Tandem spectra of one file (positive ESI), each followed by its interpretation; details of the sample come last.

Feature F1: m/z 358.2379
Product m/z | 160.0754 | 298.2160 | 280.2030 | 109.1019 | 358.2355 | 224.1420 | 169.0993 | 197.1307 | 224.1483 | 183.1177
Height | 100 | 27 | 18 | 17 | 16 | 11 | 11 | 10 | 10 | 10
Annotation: Likely formula C22H31NO3 ([M+H]+, ion C22H32NO3+). (p = 0.79). Observed at 479 s.
Fragment ions: 358.2355 precursor | 298.2160 C20H28NO+ loss of C2H4O2 | 280.2030 C17H28O3+• | 183.1177 C14H15+ | 160.0754 C10H10NO+ | 109.1019 C8H13+

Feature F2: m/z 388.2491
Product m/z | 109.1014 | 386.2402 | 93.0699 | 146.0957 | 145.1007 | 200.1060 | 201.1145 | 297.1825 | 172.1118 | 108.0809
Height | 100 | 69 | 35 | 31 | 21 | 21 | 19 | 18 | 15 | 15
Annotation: Best ion formula, uncertain: C23H34NO4+. This scan alone may not settle the call. (p = 0.77). Observed at 478 s.
Fragment ions: 201.1145 C13H15NO+• | 200.1060 C13H14NO+ | 172.1118 C12H14N+ | 145.1007 C11H13+ | 109.1014 C8H13+ | 93.0699 C7H9+

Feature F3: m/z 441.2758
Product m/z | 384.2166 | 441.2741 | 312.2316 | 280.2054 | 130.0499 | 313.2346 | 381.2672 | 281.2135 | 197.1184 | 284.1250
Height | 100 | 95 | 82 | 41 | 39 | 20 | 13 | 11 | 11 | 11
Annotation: By mass alone: 130.0499 C5H8NO3+. No confident formula. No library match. Observed at 479 s.

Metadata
Source: Dictyotales
Acquired on: UHPLC-ESI-MS qTof
Preparation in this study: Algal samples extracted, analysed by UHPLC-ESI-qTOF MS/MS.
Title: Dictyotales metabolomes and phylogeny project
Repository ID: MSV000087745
